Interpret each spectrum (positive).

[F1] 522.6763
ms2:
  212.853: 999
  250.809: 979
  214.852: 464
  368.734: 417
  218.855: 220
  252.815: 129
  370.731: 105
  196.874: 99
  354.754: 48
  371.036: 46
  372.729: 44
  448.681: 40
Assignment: Likely inorganic or metal-containing ion. (p = 0.80). Eluted at 1.9 min.

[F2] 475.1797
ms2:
  283.120: 999
  312.155: 410
  313.166: 275
  267.082: 232
  287.146: 213
  224.084: 187
  282.112: 176  # C9H20N3O5S+
  269.100: 175
  255.098: 161  # C11H15N2O5+
  136.049: 150
  181.893: 145
  254.080: 142
  311.155: 135  # C14H23N4O2S+
  284.130: 130  # C17H18NO3+
  299.117: 125
  345.144: 110  # C16H19N5O4+•
  200.082: 108
  250.089: 103
  268.106: 99  # C10H14N5O4+
  287.197: 98
  391.125: 92
  294.103: 92
  332.782: 86
  235.134: 80
  293.170: 80
  283.255: 70
  300.118: 69  # C16H18N3OS+
  177.075: 68
  286.124: 65
  257.120: 59
  310.137: 47
  312.808: 44
  283.706: 44
  359.114: 44  # C12H19N6O5S+
  297.105: 41
  278.045: 40
Assignment: Tentatively CCCc1nc(C)c2c(=O)[nH]c(-c3cc(S(=O)(=O)N4CCNC(=O)C4)ccc3OCC)nn12 (C21H26N6O5S, [M+H]+). (p = 0.69). Eluted at 23.7 min.
Chance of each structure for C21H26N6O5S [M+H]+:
CCCc1nc(C)c2c(=O)[nH]c(-c3cc(S(=O)(=O)N4CCNC(=O)C4)ccc3OCC)nn12 0.69
none of these 0.31

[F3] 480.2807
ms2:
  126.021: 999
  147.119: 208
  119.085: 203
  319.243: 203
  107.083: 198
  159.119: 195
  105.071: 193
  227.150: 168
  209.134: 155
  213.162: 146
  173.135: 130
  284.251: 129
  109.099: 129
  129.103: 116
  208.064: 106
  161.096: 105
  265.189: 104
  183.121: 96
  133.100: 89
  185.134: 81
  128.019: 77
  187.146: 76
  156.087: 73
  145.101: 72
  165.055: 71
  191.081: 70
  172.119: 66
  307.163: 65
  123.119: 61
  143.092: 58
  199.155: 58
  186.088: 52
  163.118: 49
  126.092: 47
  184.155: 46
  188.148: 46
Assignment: Composition C26H42NO5S+; not identified further. Eluted at 26.9 min.

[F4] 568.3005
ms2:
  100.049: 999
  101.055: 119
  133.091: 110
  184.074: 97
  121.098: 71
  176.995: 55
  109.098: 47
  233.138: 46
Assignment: Best ion formula, uncertain: C25H46NO13+. The call may need more than this one scan. Much of the strong signal is not assigned to this ion. Eluted at 36.7 min.

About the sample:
Listed for the study as a whole: mouse, rat, dog, Homo sapiens
Mass spectrometer: 6530 QTOF
Time: 4 hours
Material: liver microsomes
Project: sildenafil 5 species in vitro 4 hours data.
Keywords: sildeanfil, meatoblism, 5 speicis
